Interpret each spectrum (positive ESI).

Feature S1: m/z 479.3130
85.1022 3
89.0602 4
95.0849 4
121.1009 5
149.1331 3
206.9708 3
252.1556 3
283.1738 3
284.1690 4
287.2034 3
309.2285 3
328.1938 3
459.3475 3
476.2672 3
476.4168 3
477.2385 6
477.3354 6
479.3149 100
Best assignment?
Tentative composition C29H44NaO4+. Another ion of the same compound would help confirm this. Retention time: 8.8 min.

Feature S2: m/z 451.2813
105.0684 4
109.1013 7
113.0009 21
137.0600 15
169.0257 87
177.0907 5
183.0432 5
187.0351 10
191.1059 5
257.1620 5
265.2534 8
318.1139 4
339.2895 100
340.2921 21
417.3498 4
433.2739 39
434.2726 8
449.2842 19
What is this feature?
[M+H]+ of C22H43O7P; a weak lead is CCCCCCCCC=CCCCCCCCC(=O)OCC(O)COP(=O)(O)OC or something close to it. Likely class: Glycerophospholipids. Retention time: 8.6 min.
Candidates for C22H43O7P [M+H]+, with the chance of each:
60% CCCCCCCCC=CCCCCCCCC(=O)OCC(O)COP(=O)(O)OC
7% CCCCCCCCC=CCCCCCCCC(=O)OC(CO)COP(=O)(O)OC
33% not listed
Annotated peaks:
433.2739 = C22H42O6P+ (loss of H2O)
339.2895 = C21H39O3+ (loss of CH5O4P)
265.2534 = C18H33O+ (loss of C4H11O6P)
191.1059 = C12H15O2+
187.0351 = C4H12O6P+
177.0907 = C11H13O2+
169.0257 = C4H10O5P+
137.0600 = C8H9O2+
113.0009 = CH6O4P+
109.1013 = C8H13+

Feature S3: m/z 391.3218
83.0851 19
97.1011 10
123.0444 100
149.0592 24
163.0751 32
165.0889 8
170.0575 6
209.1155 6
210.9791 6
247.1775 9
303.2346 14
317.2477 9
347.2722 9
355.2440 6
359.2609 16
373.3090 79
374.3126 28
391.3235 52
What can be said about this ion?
Tentative composition C25H43O3+. Retention time: 8.8 min.
Candidates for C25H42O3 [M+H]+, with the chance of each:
10% 1-(3,5-dihydroxyphenyl)nonadecan-2-one, CCCCCCCCCCCCCCCCCC(=O)Cc1cc(O)cc(O)c1
90% not listed
Annotated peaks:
391.3235 = precursor
373.3090 = C25H41O2+ (loss of H2O)
317.2477 = C21H33O2+ (loss of C4H10O)
209.1155 = C12H17O3+ (loss of C13H26)
163.0751 = C10H11O2+
149.0592 = C9H9O2+
123.0444 = C7H7O2+
97.1011 = C7H13+
83.0851 = C6H11+

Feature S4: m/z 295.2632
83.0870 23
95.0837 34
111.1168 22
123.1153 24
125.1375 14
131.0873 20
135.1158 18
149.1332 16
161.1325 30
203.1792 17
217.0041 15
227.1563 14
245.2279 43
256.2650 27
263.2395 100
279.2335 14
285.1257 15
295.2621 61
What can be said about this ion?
The ion is C19H35O2+. Retention time: 9.1 min.

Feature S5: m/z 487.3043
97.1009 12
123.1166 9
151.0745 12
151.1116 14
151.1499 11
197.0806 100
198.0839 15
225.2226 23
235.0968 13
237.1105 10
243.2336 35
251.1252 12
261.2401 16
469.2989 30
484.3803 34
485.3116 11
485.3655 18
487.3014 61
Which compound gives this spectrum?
Tentative composition C29H43O6+. Retention time: 9.3 min.
Annotated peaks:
487.3014 = precursor
261.2401 = C15H33O3+
243.2336 = C15H31O2+
237.1105 = C13H17O4+
235.0968 = C13H15O4+
225.2226 = C15H29O+
197.0806 = C10H13O4+
151.1116 = C10H15O+
151.0745 = C9H11O2+
123.1166 = C9H15+
97.1009 = C7H13+

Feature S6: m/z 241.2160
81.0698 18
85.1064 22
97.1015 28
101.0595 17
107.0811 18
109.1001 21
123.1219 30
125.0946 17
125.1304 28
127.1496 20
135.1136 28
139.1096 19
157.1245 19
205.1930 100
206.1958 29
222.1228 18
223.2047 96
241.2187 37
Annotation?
The ion is C15H29O2+. Much of the strong signal is not assigned to this ion. Retention time: 9.0 min.

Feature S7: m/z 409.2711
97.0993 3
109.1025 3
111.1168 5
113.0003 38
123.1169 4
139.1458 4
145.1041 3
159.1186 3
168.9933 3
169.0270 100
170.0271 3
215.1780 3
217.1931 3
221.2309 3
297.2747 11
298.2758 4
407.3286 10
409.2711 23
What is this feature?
Tentative composition C20H42O6P+. Retention time: 8.7 min.
Candidates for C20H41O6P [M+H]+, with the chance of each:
16% CCCCCCCCCCCCCCCC1OCC(COP(=O)(O)OC)O1 (in silico)
84% not listed
Annotated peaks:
409.2711 = precursor
113.0003 = CH6O4P+
111.1168 = C8H15+

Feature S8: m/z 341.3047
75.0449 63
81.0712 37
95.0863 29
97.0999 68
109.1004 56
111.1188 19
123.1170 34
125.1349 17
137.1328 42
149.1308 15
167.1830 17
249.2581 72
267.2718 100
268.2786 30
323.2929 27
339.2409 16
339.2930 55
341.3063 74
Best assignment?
The ion is C21H41O3+. Retention time: 8.7 min.

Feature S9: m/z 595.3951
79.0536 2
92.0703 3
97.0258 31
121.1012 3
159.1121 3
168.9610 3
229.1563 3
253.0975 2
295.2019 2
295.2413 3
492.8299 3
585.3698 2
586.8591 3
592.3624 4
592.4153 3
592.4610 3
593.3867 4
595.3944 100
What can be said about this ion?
Low-mass fragments fit 121.1012 C9H13+, 92.0703 C3H10NO2+. Retention time: 8.8 min.

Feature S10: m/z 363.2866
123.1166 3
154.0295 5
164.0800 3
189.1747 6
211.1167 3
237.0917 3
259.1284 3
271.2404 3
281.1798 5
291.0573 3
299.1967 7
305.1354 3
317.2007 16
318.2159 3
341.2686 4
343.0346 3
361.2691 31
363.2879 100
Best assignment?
Low-mass fragments fit 123.1166 C9H15+. Retention time: 9.4 min.

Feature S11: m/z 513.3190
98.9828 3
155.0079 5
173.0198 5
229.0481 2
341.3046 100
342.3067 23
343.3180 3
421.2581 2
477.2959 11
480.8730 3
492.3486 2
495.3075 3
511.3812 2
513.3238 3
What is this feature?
Probably LPG 18:0, C24H49O9P, as [M+H]+. Retention time: 8.6 min.
Annotated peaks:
513.3238 = precursor
477.2959 = C24H46O7P+ (loss of 2 H2O)
341.3046 = C21H41O3+ (loss of C3H9O6P)
173.0198 = C3H10O6P+

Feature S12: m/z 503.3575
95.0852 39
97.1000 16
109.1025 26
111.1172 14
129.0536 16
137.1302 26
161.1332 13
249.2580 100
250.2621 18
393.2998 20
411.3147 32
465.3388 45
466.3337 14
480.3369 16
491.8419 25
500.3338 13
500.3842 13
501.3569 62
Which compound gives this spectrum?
Tentative composition C27H51O8+. A better scan would help confirm this. Retention time: 8.7 min.

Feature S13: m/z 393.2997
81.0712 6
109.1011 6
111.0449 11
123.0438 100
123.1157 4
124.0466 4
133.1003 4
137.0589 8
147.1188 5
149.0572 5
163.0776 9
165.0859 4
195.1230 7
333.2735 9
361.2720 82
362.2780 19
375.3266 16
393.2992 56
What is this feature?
C24H41O4+; most likely C24H40O4 as [M+H]+. No structure assigned. Retention time: 9.4 min.
Candidates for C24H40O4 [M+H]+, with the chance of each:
13% COC(=O)CCCCCCCCCCCCCCCCc1cc(O)cc(O)c1 (in silico)
87% not listed
Annotated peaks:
393.2992 = precursor
361.2720 = C23H37O3+ (loss of CH4O)
137.0589 = C8H9O2+
133.1003 = C10H13+
123.0438 = C7H7O2+
111.0449 = C6H7O2+
109.1011 = C8H13+
81.0712 = C6H9+

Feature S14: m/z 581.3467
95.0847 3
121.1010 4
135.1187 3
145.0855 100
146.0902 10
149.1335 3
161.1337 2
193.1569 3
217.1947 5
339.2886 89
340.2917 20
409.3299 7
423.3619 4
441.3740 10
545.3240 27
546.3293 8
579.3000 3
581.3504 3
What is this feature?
C28H54O10P+; most likely C28H53O10P as [M+H]+. No structure assigned. Retention time: 9.0 min.
Annotated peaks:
581.3504 = precursor
545.3240 = C28H50O8P+ (loss of 2 H2O)
409.3299 = C25H45O4+ (loss of C3H9O6P)
339.2886 = C21H39O3+
217.1947 = C16H25+
145.0855 = C7H13O3+
121.1010 = C9H13+

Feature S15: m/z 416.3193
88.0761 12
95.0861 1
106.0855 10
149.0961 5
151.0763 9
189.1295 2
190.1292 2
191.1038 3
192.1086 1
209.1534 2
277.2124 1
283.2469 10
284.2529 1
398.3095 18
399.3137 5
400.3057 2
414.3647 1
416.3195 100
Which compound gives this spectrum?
Precursor loses H2O to 398.3095. Formula candidates: C23H46NO3S+ (score 0.76, explains 71%). The first would be C23H45NO3S as [M+H]+. If C23H46NO3S+: fragments: 398.3095 C23H44NO2S+, 283.2469 C18H35S+, 209.1534 C13H21O2+, 189.1295 C10H21OS+, 151.0763 C9H11O2+, 149.0961 C10H13O+, 106.0855 C4H12NO2+, 95.0861 C7H11+, 88.0761 C4H10NO+. Retention time: 9.4 min.

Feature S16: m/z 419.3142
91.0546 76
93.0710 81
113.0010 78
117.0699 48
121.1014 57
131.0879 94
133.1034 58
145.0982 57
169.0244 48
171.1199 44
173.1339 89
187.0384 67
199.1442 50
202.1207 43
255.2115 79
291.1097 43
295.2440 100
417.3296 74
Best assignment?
Tentative composition C26H43O4+. Retention time: 8.7 min.

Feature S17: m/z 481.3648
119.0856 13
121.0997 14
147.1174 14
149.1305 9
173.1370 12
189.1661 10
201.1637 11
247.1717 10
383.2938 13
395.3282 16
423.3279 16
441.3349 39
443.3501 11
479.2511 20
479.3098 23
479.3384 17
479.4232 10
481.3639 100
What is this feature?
Low-mass fragments fit 147.1174 C11H15+, 119.0856 C9H11+. Retention time: 9.1 min.

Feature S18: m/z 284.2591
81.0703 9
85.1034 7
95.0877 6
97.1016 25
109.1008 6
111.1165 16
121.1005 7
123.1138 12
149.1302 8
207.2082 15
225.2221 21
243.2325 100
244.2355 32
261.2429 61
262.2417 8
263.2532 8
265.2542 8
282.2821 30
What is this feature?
The ion is C17H34NO2+. A better scan would help confirm this. Retention time: 9.4 min.
Annotated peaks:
243.2325 = C15H31O2+ (loss of C2H3N)
225.2221 = C15H29O+ (loss of C2H5NO)
121.1005 = C9H13+ (loss of C8H21NO2)
111.1165 = C8H15+ (loss of C9H19NO2)
109.1008 = C8H13+ (loss of C9H21NO2)
97.1016 = C7H13+ (loss of C10H21NO2)
81.0703 = C6H9+

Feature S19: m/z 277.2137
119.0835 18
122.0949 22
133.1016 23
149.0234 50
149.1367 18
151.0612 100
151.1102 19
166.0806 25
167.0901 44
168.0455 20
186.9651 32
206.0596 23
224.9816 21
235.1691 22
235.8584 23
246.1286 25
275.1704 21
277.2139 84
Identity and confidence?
The ion is C16H30NaO2+. Another ion of the same compound would help confirm this. Much of the strong signal is not assigned to this ion. Retention time: 9.2 min.

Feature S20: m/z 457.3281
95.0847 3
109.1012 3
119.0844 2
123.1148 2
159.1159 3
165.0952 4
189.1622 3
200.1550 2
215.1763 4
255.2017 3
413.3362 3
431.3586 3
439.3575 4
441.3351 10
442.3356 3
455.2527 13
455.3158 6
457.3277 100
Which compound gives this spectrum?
Tentative composition C29H45O4+. This spectrum alone may not be enough to confirm it. Retention time: 8.6 min.

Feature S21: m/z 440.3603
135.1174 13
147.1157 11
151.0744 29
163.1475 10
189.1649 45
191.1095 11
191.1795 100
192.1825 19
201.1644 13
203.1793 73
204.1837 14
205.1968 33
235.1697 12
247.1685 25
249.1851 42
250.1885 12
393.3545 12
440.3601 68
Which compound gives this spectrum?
Tentative composition C30H47O2+. What was isolated is the M+1 isotope of that ion. Retention time: 9.1 min.

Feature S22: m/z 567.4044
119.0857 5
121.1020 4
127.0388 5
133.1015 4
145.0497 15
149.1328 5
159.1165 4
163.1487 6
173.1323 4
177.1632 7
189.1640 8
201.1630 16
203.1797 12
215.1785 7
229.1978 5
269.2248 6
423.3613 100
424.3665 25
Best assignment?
Tentative composition C36H55O5+. Likely class: Prenol lipids. Retention time: 9.0 min.
Candidates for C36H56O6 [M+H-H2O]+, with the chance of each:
14% CC1=C(O)C(=O)CC(OC2CC(C)(C)CC3C4=CCC5C6(C)CCC(O)C(C)(CO)C6CCC5(C)C4(C)CCC23C)O1
86% not listed
Annotated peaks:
423.3613 = C30H47O+ (loss of C6H8O4)
269.2248 = C20H29+
215.1785 = C16H23+
203.1797 = C15H23+
201.1630 = C15H21+
189.1640 = C14H21+
177.1632 = C13H21+
173.1323 = C13H17+
163.1487 = C12H19+
159.1165 = C12H15+
149.1328 = C11H17+
145.0497 = C6H9O4+
133.1015 = C10H13+
127.0388 = C6H7O3+
121.1020 = C9H13+
119.0857 = C9H11+

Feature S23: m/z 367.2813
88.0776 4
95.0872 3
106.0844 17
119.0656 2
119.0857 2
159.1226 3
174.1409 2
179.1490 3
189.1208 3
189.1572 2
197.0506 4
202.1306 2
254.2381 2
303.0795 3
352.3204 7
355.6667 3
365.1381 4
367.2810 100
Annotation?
Low-mass fragments fit 119.0857 C9H11+. Retention time: 8.7 min.

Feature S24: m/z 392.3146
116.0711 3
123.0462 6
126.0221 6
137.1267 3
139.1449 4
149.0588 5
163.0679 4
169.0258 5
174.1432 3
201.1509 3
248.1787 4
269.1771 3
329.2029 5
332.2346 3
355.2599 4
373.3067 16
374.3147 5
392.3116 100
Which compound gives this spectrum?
The ion is C22H43NNaO3+. Another ion of the same compound would help confirm this. Retention time: 8.8 min.

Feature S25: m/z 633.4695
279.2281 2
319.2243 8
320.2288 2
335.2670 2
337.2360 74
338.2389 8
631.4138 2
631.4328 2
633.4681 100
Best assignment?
Tentative composition C36H66NaO7+. Retention time: 9.1 min.
Candidates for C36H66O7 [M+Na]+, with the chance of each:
6% CCCCCC=CCC(O)C(O)CCCCCCCC(=O)OC(CCCCCCCC(=O)O)C(O)CC=CCCCCC (in silico)
3% CCCCCC=CCC(O)C(O)CCCCCCCC(=O)OC(CC=CCCCCC)C(O)CCCCCCCC(=O)O (in silico)
3% CCCCCCC(O)CC=CCCCCCCC(O)C(=O)OC(CCCCCCC=CCC(O)CCCCCC)C(=O)O (in silico)
88% not listed

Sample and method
Organism: Mus musculus
MS platform: maXis
Preparation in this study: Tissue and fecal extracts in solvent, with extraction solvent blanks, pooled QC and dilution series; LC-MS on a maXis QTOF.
This injection: treatment: control with PIC; material: cecum
Dataset: CalTech murine model autism study
Tags: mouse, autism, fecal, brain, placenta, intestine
